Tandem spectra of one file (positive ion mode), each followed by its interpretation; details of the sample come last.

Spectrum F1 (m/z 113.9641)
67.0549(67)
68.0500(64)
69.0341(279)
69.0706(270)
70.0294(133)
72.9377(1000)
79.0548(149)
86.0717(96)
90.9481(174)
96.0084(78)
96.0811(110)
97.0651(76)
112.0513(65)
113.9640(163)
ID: Likely iron adduct ion: FeC2H4NO+. This scan alone may not settle the call. RT 1.4 min.

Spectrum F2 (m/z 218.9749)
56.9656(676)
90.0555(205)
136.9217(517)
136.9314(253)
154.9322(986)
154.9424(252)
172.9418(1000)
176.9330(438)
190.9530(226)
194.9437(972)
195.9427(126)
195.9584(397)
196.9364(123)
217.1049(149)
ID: Likely inorganic or metal-containing ion. RT 1.4 min.

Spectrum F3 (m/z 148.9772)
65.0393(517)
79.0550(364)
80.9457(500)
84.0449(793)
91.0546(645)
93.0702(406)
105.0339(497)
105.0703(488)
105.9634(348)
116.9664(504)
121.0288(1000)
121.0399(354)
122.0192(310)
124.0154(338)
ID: No confident match or formula. RT 1.5 min.

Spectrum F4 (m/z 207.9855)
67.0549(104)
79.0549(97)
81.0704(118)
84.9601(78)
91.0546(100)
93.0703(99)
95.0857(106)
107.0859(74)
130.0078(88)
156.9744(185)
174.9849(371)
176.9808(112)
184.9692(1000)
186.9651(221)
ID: Not annotated. RT 1.5 min.

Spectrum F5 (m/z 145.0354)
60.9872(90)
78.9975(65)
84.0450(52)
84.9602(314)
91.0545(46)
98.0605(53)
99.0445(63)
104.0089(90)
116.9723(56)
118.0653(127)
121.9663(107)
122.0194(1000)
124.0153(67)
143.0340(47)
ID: Unknown. RT 1.5 min.

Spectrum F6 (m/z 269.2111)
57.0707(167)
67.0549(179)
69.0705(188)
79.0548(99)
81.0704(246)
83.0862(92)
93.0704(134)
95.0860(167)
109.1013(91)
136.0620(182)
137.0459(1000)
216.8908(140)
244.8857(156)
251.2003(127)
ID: Ion formula C16H29O3+; adduct and structure open. Some main peaks are unassigned, so the spectrum may be mixed. RT 1.5 min.

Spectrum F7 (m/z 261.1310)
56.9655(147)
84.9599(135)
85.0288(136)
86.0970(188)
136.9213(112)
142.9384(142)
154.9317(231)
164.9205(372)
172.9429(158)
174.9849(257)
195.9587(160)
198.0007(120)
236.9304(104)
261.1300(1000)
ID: Small ions: 86.0970 C5H12N+. RT 1.5 min.

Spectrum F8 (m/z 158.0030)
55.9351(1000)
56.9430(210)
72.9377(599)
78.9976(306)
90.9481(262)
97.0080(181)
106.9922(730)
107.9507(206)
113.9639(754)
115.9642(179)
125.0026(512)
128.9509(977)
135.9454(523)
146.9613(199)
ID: Likely inorganic or metal-containing ion. RT 1.5 min.

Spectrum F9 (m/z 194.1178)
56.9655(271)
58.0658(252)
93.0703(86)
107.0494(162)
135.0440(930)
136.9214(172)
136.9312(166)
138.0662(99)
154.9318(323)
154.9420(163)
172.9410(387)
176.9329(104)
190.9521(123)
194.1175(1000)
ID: C11H16NO2+; most likely C11H15NO2 as [M+H]+. No structure assigned. RT 1.5 min.

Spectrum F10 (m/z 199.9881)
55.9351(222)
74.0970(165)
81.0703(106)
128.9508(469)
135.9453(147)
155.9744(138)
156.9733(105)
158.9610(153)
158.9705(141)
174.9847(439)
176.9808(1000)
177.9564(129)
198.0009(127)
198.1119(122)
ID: Likely inorganic or metal-containing ion. RT 1.5 min.

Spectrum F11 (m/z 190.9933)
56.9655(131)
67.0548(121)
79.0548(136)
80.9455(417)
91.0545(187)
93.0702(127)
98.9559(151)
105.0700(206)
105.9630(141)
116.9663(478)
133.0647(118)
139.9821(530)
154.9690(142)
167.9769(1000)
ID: Likely inorganic or metal-containing ion. RT 1.5 min.

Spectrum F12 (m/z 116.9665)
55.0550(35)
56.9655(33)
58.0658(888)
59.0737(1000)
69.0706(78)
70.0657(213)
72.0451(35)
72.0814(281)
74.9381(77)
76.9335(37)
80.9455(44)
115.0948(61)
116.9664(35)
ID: Unknown. RT 1.6 min.

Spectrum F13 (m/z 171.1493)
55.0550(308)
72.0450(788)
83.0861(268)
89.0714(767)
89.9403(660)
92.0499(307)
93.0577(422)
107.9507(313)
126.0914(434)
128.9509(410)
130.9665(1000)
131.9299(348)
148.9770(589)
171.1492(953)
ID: Best ion formula, uncertain: C9H19N2O+. This scan alone may not settle the call. RT 1.6 min.

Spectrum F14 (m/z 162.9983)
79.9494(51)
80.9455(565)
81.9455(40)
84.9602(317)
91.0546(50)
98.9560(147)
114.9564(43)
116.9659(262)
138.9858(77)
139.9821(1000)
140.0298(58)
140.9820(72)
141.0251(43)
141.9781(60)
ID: Likely inorganic or metal-containing ion. RT 1.6 min.

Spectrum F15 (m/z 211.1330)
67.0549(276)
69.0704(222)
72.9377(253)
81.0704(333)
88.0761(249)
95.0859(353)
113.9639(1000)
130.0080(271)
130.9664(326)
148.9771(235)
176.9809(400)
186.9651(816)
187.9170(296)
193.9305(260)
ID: Small ions: 95.0859 C7H11+, 88.0761 C4H10NO+, 81.0704 C6H9+, 69.0704 C5H9+, 67.0549 C5H7+. RT 1.6 min.

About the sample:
Source: Mus musculus
MS platform: Q Exactive
Preparation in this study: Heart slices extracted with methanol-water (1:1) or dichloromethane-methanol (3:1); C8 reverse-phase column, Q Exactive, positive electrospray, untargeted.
This injection: method: C8 column, positive mode, Q Exactive; latitude and longitude as deposited: 35.19 N, 97.44 W; material: heart slices; extract: methanol-water (1:1)
Study: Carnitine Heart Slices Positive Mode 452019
